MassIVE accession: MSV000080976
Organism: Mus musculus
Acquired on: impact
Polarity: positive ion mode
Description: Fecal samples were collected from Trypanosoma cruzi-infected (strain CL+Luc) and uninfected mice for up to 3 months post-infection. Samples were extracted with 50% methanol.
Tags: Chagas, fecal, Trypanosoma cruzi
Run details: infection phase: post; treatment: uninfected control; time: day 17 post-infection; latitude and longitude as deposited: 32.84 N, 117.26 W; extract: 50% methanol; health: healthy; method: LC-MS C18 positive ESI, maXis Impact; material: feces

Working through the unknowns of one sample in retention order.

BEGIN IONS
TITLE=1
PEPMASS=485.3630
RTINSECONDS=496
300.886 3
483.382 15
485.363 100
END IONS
Composition C29H50NaO4+; not identified further. Another ion of the same compound would help confirm this.

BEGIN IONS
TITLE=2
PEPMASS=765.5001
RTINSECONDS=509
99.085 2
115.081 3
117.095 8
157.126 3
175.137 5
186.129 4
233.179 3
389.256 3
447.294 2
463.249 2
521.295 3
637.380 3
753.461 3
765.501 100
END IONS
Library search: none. Formula: undetermined.

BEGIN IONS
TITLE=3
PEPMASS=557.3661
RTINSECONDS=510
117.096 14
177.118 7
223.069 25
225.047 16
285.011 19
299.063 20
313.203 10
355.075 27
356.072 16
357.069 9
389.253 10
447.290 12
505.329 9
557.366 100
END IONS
Likely siloxane background ion.
